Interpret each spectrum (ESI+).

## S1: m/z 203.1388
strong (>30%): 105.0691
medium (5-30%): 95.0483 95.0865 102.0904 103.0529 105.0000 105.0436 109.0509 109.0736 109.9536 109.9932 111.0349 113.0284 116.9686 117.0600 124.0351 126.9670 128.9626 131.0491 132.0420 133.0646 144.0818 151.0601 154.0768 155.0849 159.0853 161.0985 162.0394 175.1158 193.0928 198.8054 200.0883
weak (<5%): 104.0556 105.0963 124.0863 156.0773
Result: Ion formula probably C9H19N2O3+. Confidence 0.53. Elutes at 10.6 min.
Fragment ions: 105.0691: C8H9+ (loss of CH10N2O3); 105.0436: C6H5N2+ (loss of C3H14O3); 103.0529: C8H7+; 102.0904: C5H12NO+; 95.0483: C6H7O+

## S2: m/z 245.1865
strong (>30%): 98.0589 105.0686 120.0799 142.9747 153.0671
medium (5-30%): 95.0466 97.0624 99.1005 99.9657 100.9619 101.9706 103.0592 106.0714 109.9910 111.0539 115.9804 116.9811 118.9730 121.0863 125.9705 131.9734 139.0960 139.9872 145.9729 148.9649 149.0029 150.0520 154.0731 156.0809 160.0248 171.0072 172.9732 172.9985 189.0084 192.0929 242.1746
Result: Formula candidates: C12H25N2O3+, score 0.08. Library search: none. Elutes at 10.7 min.

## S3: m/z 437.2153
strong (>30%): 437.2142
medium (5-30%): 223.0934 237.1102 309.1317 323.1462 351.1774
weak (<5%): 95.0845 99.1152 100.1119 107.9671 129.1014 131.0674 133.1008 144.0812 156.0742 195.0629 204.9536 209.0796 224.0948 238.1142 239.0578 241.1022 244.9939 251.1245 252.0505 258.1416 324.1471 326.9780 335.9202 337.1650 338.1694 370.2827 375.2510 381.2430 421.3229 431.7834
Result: Fragments with one fitting formula: 133.1008 C10H13+, 100.1119 C6H14N+, 99.1152 C7H15+, 95.0845 C7H11+. No formula scored well. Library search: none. Elutes at 10.8 min.

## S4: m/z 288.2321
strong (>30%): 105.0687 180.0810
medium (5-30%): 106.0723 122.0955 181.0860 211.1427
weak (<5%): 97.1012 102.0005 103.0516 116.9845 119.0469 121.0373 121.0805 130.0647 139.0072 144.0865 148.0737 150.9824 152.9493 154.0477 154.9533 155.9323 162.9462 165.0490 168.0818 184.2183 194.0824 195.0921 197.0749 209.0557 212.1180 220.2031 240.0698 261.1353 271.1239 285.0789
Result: Fragments with one fitting formula: 122.0955 C8H12N+, 105.0687 C8H9+. No formula scored well. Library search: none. Elutes at 10.8 min.

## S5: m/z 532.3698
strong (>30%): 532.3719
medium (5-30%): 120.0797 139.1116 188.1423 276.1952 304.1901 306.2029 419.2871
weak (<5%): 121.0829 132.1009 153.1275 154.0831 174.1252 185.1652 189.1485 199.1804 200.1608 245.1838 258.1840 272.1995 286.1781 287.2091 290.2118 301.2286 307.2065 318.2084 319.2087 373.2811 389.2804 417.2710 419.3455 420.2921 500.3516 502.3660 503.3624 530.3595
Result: C28H51N3NaO5+; most likely C28H51N3O5 as [M+Na]+. No structure assigned. This ion alone may not settle the call. Confidence 0.90. Elutes at 11.1 min.
Fragment ions: 532.3719: precursor; 304.1901: C18H26NO3+; 286.1781: C18H24NO2+; 276.1952: C17H26NO2+; 272.1995: C18H26NO+; 258.1840: C17H24NO+; 245.1838: C12H25N2O3+; 199.1804: C11H23N2O+; 188.1423: C13H18N+; 174.1252: C10H17NNa+; 154.0831: C6H13NNaO2+; 153.1275: C10H17O+; 139.1116: C9H15O+; 132.1009: C6H14NO2+; 120.0797: C8H10N+

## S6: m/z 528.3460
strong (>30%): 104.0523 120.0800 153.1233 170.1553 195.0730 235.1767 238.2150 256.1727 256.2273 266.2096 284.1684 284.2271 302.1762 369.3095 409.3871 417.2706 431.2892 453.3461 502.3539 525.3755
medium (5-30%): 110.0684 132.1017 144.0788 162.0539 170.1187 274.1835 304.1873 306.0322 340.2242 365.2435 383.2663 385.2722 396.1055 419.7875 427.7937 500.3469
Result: Mass differences fit CO to 500.3469. Fragments with one fitting formula: 132.1017 C6H14NO2+, 120.0800 C8H10N+. Commonly read as 120.0800 (phenylalanine immonium), though other structures fit. No formula scored well. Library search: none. Elutes at 11.3 min.

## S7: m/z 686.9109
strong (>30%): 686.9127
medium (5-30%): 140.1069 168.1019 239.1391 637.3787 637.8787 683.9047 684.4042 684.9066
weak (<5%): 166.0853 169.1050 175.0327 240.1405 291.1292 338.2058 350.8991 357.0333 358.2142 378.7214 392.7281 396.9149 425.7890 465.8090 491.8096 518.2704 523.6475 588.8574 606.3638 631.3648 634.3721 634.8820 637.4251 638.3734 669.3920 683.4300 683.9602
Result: Fragments with one fitting formula: 168.1019 C9H14NO2+, 140.1069 C8H14NO+. No formula scored well. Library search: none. Elutes at 11.5 min.

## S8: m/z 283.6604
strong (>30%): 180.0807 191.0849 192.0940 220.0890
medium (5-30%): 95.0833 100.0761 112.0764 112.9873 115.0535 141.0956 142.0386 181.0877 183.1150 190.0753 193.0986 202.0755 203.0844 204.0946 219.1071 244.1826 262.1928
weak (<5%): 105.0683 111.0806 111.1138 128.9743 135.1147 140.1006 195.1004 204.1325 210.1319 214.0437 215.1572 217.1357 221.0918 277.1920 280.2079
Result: No formula scored well. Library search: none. Elutes at 11.7 min.

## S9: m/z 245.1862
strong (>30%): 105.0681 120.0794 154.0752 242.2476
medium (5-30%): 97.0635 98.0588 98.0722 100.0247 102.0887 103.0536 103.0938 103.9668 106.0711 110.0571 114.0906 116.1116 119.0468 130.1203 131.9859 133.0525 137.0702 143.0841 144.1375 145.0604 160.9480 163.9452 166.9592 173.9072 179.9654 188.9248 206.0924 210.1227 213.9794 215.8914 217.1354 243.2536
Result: No formula scored well. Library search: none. Elutes at 11.7 min.

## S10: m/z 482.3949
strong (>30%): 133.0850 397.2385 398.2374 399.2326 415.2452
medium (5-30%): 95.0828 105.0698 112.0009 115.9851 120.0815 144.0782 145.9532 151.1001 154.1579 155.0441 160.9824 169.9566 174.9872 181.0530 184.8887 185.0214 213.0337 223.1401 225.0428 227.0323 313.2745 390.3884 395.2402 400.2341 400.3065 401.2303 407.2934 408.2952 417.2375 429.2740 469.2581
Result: Ion formula probably C27H52N3O4+. A better scan would help confirm this. Some main peaks are unassigned, so the spectrum may be mixed. Elutes at 11.8 min.

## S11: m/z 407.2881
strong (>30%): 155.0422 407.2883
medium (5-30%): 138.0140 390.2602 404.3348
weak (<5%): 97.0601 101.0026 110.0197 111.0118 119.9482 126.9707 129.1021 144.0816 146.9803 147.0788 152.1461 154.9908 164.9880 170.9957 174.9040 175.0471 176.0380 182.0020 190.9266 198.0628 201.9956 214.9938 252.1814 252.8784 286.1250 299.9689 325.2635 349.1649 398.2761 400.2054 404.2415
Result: Ion formula probably C21H40N2NaO4+. Likely class: Carboxylic acids and derivatives. Confidence 0.80. Elutes at 11.8 min.
Fragment ions: 407.2883: precursor; 390.2602: C21H37NNaO4+ (loss of NH3); 155.0422: C4H8N2NaO3+

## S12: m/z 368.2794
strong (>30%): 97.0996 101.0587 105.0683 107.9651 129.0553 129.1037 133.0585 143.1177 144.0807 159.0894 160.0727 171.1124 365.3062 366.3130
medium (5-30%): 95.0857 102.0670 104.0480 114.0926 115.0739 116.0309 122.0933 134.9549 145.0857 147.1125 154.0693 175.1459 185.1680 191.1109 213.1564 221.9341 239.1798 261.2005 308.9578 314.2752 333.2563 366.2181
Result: Ion formula probably C21H38NO4+. Elutes at 11.8 min.

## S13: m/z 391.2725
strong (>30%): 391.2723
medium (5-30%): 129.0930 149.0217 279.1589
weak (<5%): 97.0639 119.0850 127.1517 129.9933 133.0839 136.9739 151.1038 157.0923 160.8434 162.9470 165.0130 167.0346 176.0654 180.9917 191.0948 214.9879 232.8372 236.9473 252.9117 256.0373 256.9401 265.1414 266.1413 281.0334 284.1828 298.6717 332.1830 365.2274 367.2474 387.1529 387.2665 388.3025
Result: Fragments with one fitting formula: 119.0850 C9H11+. No formula scored well. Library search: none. Elutes at 12.0 min.

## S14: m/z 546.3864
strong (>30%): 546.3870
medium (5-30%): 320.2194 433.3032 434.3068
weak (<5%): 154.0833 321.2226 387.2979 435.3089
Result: C29H53N3NaO5+; most likely C29H53N3O5 as [M+Na]+. No structure assigned. Likely class: Carboxylic acids and derivatives. Confidence 0.70. Elutes at 12.0 min.
Fragment ions: 546.3870: precursor; 154.0833: C6H13NNaO2+

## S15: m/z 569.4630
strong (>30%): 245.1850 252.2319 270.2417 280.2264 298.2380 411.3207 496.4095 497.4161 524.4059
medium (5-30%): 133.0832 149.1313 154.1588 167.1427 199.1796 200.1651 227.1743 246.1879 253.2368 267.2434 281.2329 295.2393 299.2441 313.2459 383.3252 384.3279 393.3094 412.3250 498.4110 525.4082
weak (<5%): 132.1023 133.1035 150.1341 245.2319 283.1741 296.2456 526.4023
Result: Fragments with one fitting formula: 167.1427 C11H19O+, 154.1588 C10H20N+, 149.1313 C11H17+. No formula scored well. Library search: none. Elutes at 12.1 min.

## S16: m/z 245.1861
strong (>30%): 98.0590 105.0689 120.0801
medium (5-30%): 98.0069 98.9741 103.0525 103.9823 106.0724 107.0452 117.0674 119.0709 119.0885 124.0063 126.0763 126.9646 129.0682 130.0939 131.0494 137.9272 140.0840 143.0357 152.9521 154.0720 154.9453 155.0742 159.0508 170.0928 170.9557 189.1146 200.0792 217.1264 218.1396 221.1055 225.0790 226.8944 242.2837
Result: Ion formula probably C12H25N2O3+. Confidence 0.66. Elutes at 12.1 min.
Fragment ions: 131.0494: C9H7O+; 129.0682: C10H9+; 120.0801: C8H10N+; 107.0452: C2H7N2O3+; 105.0689: C8H9+; 103.0525: C8H7+; 98.0590: C5H8NO+

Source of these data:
Source: Photorhabdus or Xenorhabdus
Acquired on: impact
Preparation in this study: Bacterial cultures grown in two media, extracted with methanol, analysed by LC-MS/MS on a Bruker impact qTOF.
Method: Bruker impact qTOF LC-MS/MS
Extract: methanol
Material: bacterial culture extract
Study: PhotoXeno Thai screen
Tags: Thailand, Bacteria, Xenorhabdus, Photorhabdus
